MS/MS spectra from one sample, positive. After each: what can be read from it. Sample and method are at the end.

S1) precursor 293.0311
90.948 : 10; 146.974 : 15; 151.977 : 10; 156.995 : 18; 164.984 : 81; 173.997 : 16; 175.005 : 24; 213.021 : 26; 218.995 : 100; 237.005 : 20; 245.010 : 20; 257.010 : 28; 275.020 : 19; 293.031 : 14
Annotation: Reads as iron adduct ion (FeC9H17O7+). RT 2.6 min.

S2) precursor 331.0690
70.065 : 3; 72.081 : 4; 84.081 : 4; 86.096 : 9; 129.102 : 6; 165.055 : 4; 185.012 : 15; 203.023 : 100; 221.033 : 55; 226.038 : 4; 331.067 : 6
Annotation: Precursor loses C6H10O4 to 185.012. Fragments with one fitting formula: 129.102 C6H13N2O+, 86.096 C5H12N+. RT 2.6 min.

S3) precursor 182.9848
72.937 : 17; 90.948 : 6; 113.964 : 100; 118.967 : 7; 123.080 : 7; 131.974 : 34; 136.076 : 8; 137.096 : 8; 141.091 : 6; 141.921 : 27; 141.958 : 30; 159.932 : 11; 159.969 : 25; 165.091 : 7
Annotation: Likely inorganic or metal-containing ion. RT 2.7 min.

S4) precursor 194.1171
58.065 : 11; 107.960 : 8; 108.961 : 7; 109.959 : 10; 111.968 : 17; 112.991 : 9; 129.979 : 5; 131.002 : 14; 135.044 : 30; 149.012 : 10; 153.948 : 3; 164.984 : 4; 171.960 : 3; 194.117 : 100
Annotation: Ion C11H16NO2+, likely [M+H]+ of C11H15NO2; structure open. RT 2.7 min.

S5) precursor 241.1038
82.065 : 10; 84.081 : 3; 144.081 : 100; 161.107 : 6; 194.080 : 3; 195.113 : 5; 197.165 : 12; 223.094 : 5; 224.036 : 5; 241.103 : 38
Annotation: Fragments with one fitting formula: 161.107 C10H13N2+. RT 2.7 min.

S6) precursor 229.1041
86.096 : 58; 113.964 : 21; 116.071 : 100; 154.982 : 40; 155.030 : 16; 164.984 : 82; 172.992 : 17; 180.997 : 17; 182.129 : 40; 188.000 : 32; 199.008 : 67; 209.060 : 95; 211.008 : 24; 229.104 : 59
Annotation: Fragments with one fitting formula: 86.096 C5H12N+. Possible markers: 86.096 (leucine or isoleucine immonium). RT 2.7 min.

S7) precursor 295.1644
84.044 : 3; 84.081 : 3; 86.096 : 100 "C5H12N+"; 120.081 : 9 "C8H10N+"; 129.102 : 3; 136.076 : 8 "C8H10NO+"; 165.054 : 6 "C9H9O3+"; 166.086 : 12 "C9H12NO2+"; 182.081 : 11 "C9H12NO3+"; 220.935 : 3; 231.113 : 7 "C13H15N2O2+"
Annotation: [M+H]+ of C15H22N2O4; a weak lead is H-Leu-Tyr-OH, CC(C)CC(N)C(=O)NC(Cc1ccc(O)cc1)C(=O)O or something close to it. Likely class: Carboxylic acids and derivatives. RT 2.7 min.
Chance of each structure for C15H22N2O4 [M+H]+: H-Leu-Tyr-OH, CC(C)CC(N)C(=O)NC(Cc1ccc(O)cc1)C(=O)O, p=0.56; Ile-Tyr, CCC(C)C(N)C(=O)NC(Cc1ccc(O)cc1)C(=O)O, p=0.11; none of these, p=0.33

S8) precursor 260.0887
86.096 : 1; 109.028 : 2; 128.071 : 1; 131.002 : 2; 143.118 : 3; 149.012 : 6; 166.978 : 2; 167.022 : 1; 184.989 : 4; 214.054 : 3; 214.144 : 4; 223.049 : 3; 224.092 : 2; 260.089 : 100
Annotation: Ion formula probably C12H15NNaO4+. Another ion of the same compound would help confirm this. RT 2.7 min.

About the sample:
Organism: Pan troglodytes
Mass spectrometer: Q Exactive
Sample: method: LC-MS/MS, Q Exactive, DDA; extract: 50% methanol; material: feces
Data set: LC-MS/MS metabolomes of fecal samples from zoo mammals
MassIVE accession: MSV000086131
